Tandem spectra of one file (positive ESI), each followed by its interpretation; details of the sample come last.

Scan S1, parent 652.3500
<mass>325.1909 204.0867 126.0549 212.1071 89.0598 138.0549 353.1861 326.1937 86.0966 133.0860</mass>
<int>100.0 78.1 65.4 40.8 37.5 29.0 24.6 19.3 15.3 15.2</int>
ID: Fragments with one fitting formula: 89.0598 C4H9O2+, 86.0966 C5H12N+. Commonly read as 89.0598 (polyethylene glycol unit), 86.0966 (leucine or isoleucine immonium), though other structures fit. Elutes at 158 s.

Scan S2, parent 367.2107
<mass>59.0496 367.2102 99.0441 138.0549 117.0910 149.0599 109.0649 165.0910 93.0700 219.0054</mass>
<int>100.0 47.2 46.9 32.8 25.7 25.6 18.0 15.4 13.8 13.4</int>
<annotation>"C3H7O+" "C20H31O6+ (precursor)" "C5H7O2+" "" "C6H13O2+" "C9H9O2+" "C7H9O+" "C10H13O2+" "C7H9+" ""</annotation>
ID: C20H31O6+; most likely C20H30O6 as [M+H]+. No structure assigned. This scan alone may not settle the call. Estimated probability 0.77. Elutes at 158 s.

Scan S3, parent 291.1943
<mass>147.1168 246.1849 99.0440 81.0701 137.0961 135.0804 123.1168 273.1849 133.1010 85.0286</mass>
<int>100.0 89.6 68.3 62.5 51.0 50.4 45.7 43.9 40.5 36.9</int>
<annotation>"C11H15+" "" "C5H7O2+" "C6H9+" "C9H13O+" "C9H11O+" "C9H15+" "C18H25O2+ loss of H2O" "C10H13+" "C4H5O2+"</annotation>
ID: C18H27O3+; most likely C18H26O3 as [M+H]+. No structure assigned. Estimated probability 0.76. Elutes at 159 s.

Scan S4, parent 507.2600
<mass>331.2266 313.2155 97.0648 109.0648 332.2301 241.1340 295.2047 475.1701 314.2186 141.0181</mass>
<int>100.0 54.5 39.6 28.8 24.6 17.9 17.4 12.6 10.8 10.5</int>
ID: Mass differences fit C6H8O6 to 331.2266. Elutes at 159 s.

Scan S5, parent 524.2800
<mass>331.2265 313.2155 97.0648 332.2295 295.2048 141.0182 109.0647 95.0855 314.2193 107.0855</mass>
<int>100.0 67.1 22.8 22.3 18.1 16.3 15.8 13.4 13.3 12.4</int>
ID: Fragments with one fitting formula: 107.0855 C8H11+, 95.0855 C7H11+. Elutes at 159 s.

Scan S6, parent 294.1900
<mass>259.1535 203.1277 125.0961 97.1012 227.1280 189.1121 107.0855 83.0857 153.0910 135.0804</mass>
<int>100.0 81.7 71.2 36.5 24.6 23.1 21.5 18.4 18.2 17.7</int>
<annotation>"C13H23O5+ loss of H2O + NH3" "C10H19O4+ loss of C3H9NO2" "C8H13O+" "C7H13+" "C12H19O4+ loss of CH9NO2" "C9H17O4+" "C8H11+" "C6H11+" "C9H13O2+" "C9H11O+"</annotation>
ID: Probably MG 10:1;O2, C13H24O6, as [M+NH4]+. Estimated probability 0.74. Elutes at 160 s.

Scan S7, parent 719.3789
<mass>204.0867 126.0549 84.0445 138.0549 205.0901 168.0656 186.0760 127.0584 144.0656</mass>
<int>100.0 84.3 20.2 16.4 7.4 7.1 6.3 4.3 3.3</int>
<annotation>"C8H14NO5+" "C6H8NO2+" "C4H6NO+" "C7H8NO2+" "" "C8H10NO3+" "C8H12NO4+" "" ""</annotation>
ID: Ion formula probably C34H59N2O12S+. Estimated probability 0.50. Elutes at 160 s.

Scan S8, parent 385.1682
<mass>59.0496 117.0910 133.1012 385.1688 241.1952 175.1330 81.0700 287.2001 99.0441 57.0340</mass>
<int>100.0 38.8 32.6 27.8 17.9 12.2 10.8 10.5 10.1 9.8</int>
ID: Fragments with one fitting formula: 133.1012 C10H13+, 81.0700 C6H9+, 59.0496 C3H7O+, 57.0340 C3H5O+. Ranked ion formulas (unconfirmed): C19H29O6S+ (97% of fragment height). Elutes at 160 s.

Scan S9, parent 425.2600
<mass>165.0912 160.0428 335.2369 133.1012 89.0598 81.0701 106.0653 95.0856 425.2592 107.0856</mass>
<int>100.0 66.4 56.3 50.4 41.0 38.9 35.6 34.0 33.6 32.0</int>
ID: Fragments with one fitting formula: 133.1012 C10H13+, 107.0856 C8H11+, 106.0653 C7H8N+, 95.0856 C7H11+, 89.0598 C4H9O2+, 81.0701 C6H9+. Commonly read as 89.0598 (polyethylene glycol unit), though other structures fit. Elutes at 161 s.

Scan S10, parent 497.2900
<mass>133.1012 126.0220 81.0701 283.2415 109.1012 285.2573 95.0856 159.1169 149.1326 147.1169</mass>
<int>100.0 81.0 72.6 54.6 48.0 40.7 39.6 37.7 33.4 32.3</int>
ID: Fragments with one fitting formula: 159.1169 C12H15+, 149.1326 C11H17+, 147.1169 C11H15+, 133.1012 C10H13+, 109.1012 C8H13+, 95.0856 C7H11+, 81.0701 C6H9+. Ranked ion formulas (unconfirmed): C23H46O9P+ (96% of fragment height). Elutes at 161 s.

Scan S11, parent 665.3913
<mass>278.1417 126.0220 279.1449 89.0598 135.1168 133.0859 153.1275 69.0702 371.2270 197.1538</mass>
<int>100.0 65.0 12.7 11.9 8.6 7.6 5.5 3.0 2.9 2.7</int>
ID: Fragments with one fitting formula: 135.1168 C10H15+, 89.0598 C4H9O2+. Elutes at 162 s.

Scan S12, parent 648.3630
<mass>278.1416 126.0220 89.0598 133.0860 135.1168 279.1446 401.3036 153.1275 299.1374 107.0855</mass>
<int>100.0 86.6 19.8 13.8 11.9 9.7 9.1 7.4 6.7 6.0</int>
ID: Fragments with one fitting formula: 135.1168 C10H15+, 107.0855 C8H11+, 89.0598 C4H9O2+. Commonly read as 89.0598 (polyethylene glycol unit), though other structures fit. Elutes at 162 s.

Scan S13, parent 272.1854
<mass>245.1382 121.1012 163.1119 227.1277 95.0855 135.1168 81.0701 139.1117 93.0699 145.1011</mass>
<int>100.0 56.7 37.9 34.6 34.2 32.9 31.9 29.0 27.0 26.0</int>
<annotation>"" "C9H13+" "C11H15O+" "C12H19O4+ loss of C2H7N" "C7H11+" "C10H15+" "C6H9+" "C9H15O+" "C7H9+" "C11H13+"</annotation>
ID: Ion formula probably C14H26NO4+. Estimated probability 0.77. Elutes at 163 s.

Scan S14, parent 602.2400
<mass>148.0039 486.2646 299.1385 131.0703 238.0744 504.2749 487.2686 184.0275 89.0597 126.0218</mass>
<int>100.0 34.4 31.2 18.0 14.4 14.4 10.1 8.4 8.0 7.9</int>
<annotation>"" "" "" "C6H11O3+" "C8H16NO5S+" "C26H43NNaO5S+ loss of H2O4S" "" "C4H10NO5S+" "C4H9O2+" "C2H8NO3S+"</annotation>
ID: Likely taurodeoxycholic acid 3-sulfate, CC(CCC(=O)NCCS(=O)(=O)O)C1CCC2C3CCC4CC(OS(=O)(=O)O)CCC4(C)C3CC(O)C12C or a close isomer (C26H45NO9S2, [M+Na]+). Likely class: Steroids and steroid derivatives. Estimated probability 0.77. Elutes at 163 s.

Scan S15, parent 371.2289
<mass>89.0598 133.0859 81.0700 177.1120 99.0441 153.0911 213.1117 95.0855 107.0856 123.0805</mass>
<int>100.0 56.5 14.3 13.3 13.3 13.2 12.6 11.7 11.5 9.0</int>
<annotation>"C4H9O2+" "C6H13O3+" "C6H9+" "C8H17O4+" "C5H7O2+" "C9H13O2+" "" "C7H11+" "C8H11+" "C8H11O+"</annotation>
ID: [M+H]+ of C16H34O9; best candidate, uncertain: Octaethylene glycol, OCCOCCOCCOCCOCCOCCOCCOCCO. This scan alone may not settle the call. Estimated probability 0.53. Elutes at 164 s.
Ranked candidates for C16H34O9 [M+H]+: Octaethylene glycol, OCCOCCOCCOCCOCCOCCOCCOCCO, p=0.53 | none of these, p=0.47

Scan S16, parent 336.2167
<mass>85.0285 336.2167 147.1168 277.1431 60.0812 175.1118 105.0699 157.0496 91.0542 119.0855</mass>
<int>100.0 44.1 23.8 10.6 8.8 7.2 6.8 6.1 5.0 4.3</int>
<annotation>"C4H5O2+" "C19H30NO4+ (precursor)" "C11H15+" "C16H21O4+ loss of C3H9N" "C3H10N+" "C12H15O+" "C8H9+" "C7H9O4+" "C7H7+" "C9H11+"</annotation>
ID: Ion formula probably C19H30NO4+. Estimated probability 0.80. Elutes at 164 s.

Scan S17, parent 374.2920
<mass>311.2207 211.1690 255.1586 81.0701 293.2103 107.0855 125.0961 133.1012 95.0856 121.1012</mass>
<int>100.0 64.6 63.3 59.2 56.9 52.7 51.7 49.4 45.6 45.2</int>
<annotation>"C18H31O4+ loss of C2H9NO" "C13H23O2+" "" "C6H9+" "C18H29O3+ loss of C2H11NO2" "C8H11+" "C8H13O+" "C10H13+" "C7H11+" "C9H13+"</annotation>
ID: Ion formula probably C20H40NO5+. Estimated probability 0.54. Elutes at 164 s.

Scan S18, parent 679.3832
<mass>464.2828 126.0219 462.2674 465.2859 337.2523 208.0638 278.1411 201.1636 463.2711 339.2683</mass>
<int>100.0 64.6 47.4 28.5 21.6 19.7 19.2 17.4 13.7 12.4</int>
<annotation>"C22H42NO9+" "C2H8NO3S+" "C22H40NO9+" "" "" "C7H14NO4S+" "C12H24NO4S+" "C15H21+" "" "C24H35O+"</annotation>
ID: C32H59N2O11S+; most likely C32H55NO11S as [M+NH4]+. No structure assigned. Likely class: Steroids and steroid derivatives. This scan alone may not settle the call. Estimated probability 0.90. Elutes at 165 s.
Ranked candidates for C32H55NO11S [M+NH4]+: CC(CCC(=O)NCCS(=O)(=O)O)C1CCC2C3C(O)CC4CC(OC5OC(CO)C(O)C(O)C5O)CCC4(C)C3CCC12C (in silico), p=0.07 | CC(CCC(=O)NCCS(=O)(=O)O)C1CCC2C3C(OC4OC(CO)C(O)C(O)C4O)CC4CC(O)CCC4(C)C3CCC12C (in silico), p=0.03 | none of these, p=0.90

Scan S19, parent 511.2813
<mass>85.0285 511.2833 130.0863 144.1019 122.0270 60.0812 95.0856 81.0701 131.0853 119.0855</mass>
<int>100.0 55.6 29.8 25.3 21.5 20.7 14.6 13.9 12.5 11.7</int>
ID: Fragments with one fitting formula: 131.0853 C10H11+, 119.0855 C9H11+, 95.0856 C7H11+, 85.0285 C4H5O2+, 81.0701 C6H9+, 60.0812 C3H10N+. Commonly read as 85.0285 (the acylcarnitine marker), though other structures fit. Ranked ion formulas (unconfirmed): C29H39N2O6+ (94% of fragment height). Elutes at 165 s.

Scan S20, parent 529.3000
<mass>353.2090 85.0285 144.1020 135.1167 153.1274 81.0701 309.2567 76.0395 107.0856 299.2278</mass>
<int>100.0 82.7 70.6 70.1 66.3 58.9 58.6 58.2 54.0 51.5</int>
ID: Fragments with one fitting formula: 135.1167 C10H15+, 107.0856 C8H11+, 85.0285 C4H5O2+, 81.0701 C6H9+, 76.0395 C2H6NO2+. Elutes at 166 s.

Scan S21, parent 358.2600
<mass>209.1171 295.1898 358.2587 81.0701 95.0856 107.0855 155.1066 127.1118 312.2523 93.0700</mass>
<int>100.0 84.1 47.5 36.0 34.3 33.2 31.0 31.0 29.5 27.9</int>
<annotation>"" "C17H27O4+ loss of C2H9NO" "C19H36NO5+ (precursor)" "C6H9+" "C7H11+" "C8H11+" "C9H15O2+" "C8H15O+" "C18H34NO3+ loss of CH2O2" "C7H9+"</annotation>
ID: Ion formula probably C19H36NO5+. Estimated probability 0.55. Elutes at 167 s.

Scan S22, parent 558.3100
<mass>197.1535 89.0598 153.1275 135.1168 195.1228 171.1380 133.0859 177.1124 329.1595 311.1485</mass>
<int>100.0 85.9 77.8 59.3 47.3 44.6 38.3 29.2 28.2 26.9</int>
<annotation>"C12H21O2+" "C4H9O2+" "C10H17O+" "C10H15+" "C8H19O5+" "C10H19O2+" "C6H13O3+" "C8H17O4+" "" ""</annotation>
ID: Ion formula probably C24H48NO13+. Estimated probability 0.80. Elutes at 167 s.

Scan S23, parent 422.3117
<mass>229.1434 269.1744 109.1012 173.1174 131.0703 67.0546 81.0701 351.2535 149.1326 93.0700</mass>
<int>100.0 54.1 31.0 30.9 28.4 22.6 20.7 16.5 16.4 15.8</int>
<annotation>"C12H21O4+" "" "C8H13+" "C9H17O3+" "C6H11O3+" "C5H7+" "C6H9+" "C21H35O4+ loss of H9NO3" "C11H17+" "C7H9+"</annotation>
ID: Probably MG 18:1;O3, C21H40O7, as [M+NH4]+. Estimated probability 0.73. Elutes at 169 s.

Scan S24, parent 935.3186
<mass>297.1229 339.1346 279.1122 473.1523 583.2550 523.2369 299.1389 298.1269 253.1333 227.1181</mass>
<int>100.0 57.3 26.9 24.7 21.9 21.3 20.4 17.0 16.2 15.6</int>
<annotation>"C17H17N2O3+" "C19H19N2O4+" "C17H15N2O2+" "" "" "" "C17H19N2O3+" "" "C16H17N2O+" "C14H15N2O+"</annotation>
ID: C45H51N4O18+; most likely C45H50N4O18 as [M+H]+. No structure assigned. Likely class: Tetrapyrroles and derivatives. Estimated probability 0.80. Elutes at 169 s.

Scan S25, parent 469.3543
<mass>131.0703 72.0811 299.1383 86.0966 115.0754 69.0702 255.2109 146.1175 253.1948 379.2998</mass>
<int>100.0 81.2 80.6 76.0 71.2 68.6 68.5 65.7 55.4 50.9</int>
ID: Fragments with one fitting formula: 86.0966 C5H12N+, 72.0811 C4H10N+, 69.0702 C5H9+. Commonly read as 86.0966 (leucine or isoleucine immonium), though other structures fit. Elutes at 169 s.

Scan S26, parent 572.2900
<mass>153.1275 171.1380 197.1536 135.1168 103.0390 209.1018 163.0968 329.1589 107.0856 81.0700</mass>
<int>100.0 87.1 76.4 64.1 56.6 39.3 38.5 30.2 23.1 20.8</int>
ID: Fragments with one fitting formula: 135.1168 C10H15+, 107.0856 C8H11+, 103.0390 C4H7O3+, 81.0700 C6H9+. Ranked ion formulas (unconfirmed): C28H46NO9S+ (100% of fragment height). Elutes at 170 s.

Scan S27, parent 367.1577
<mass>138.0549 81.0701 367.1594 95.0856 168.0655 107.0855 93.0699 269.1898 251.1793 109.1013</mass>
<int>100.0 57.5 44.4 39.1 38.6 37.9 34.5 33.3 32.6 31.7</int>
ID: Fragments with one fitting formula: 109.1013 C8H13+, 107.0855 C8H11+, 95.0856 C7H11+, 93.0699 C7H9+, 81.0701 C6H9+. Elutes at 170 s.

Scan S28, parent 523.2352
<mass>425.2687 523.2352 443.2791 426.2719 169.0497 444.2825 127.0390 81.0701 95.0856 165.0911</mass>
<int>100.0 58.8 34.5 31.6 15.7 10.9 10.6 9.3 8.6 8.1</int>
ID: Mass differences fit SO3 to 443.2791. Fragments with one fitting formula: 95.0856 C7H11+, 81.0701 C6H9+. Elutes at 171 s.

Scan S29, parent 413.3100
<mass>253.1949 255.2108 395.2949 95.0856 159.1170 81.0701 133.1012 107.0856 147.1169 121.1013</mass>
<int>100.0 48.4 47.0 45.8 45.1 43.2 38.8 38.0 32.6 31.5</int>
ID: Fragments with one fitting formula: 159.1170 C12H15+, 147.1169 C11H15+, 133.1012 C10H13+, 121.1013 C9H13+, 107.0856 C8H11+, 95.0856 C7H11+, 81.0701 C6H9+. Elutes at 171 s.

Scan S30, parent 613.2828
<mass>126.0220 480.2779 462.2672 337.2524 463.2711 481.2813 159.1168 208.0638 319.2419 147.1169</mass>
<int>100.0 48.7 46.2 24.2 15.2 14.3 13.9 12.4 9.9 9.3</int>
<annotation>"C2H8NO3S+" "C22H42NO10+" "C22H40NO9+" "" "" "" "C12H15+" "C7H14NO4S+" "" "C11H15+"</annotation>
ID: Tentatively 3-Sulfocholyltaurine, CC(CCC(=O)NCCS(=O)(=O)O)C1CCC2C3C(O)CC4CC(OS(=O)(=O)O)CCC4(C)C3CC(O)C12C or a related isomer (C26H45NO10S2, [M+NH4]+). Likely class: Steroids and steroid derivatives. Estimated probability 0.52. Elutes at 172 s.
Ranked candidates for C26H45NO10S2 [M+NH4]+: 3-Sulfocholyltaurine, CC(CCC(=O)NCCS(=O)(=O)O)C1CCC2C3C(O)CC4CC(OS(=O)(=O)O)CCC4(C)C3CC(O)C12C, p=0.22 | CC(CCC(=O)NCCS(=O)(=O)O)C1CCC2C3C(OS(=O)(=O)O)CC4CC(O)CCC4(C)C3CC(O)C12C, p=0.16 | none of these, p=0.62

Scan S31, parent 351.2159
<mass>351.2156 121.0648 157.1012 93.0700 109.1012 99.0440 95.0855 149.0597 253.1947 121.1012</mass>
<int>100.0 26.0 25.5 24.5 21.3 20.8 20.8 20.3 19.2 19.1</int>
<annotation>"C20H31O5+ (precursor)" "C8H9O+" "C12H13+" "C7H9+" "C8H13+" "C5H7O2+" "C7H11+" "C9H9O2+" "C19H25+ loss of CH6O5" "C9H13+"</annotation>
ID: C20H31O5+; most likely C20H30O5 as [M+H]+. No structure assigned. Estimated probability 0.70. Elutes at 172 s.

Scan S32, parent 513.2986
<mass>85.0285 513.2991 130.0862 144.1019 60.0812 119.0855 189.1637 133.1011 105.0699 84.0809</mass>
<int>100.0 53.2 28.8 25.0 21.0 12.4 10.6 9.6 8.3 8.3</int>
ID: Fragments with one fitting formula: 133.1011 C10H13+, 119.0855 C9H11+, 105.0699 C8H9+, 85.0285 C4H5O2+, 84.0809 C5H10N+, 60.0812 C3H10N+. Commonly read as 85.0285 (the acylcarnitine marker), though other structures fit. Ranked ion formulas (unconfirmed): C26H45N2O6S+ (100% of fragment height). Elutes at 172 s.

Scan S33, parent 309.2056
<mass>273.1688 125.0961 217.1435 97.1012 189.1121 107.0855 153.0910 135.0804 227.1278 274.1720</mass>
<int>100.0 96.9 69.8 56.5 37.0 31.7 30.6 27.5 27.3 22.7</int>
<annotation>"" "C8H13O+" "C11H21O4+ loss of C7H8" "C7H13+" "C9H17O4+" "C8H11+" "C9H13O2+" "C9H11O+" "C12H19O4+ loss of C6H10" ""</annotation>
ID: Ion formula probably C18H29O4+. Estimated probability 0.65. Elutes at 172 s.

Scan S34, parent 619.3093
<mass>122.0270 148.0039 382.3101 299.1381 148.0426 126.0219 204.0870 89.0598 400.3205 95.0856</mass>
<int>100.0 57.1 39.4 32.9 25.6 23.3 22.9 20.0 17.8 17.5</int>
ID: Fragments with one fitting formula: 95.0856 C7H11+, 89.0598 C4H9O2+. Commonly read as 89.0598 (polyethylene glycol unit), though other structures fit. Elutes at 173 s.

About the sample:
Organism: Homo sapiens
Mass spectrometer: Q Exactive
Study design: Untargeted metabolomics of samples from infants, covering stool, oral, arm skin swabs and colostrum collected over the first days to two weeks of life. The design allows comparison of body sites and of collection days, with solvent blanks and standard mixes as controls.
Material: feces
Time: day 8
Extract: ethanol-water (9:1)
Method: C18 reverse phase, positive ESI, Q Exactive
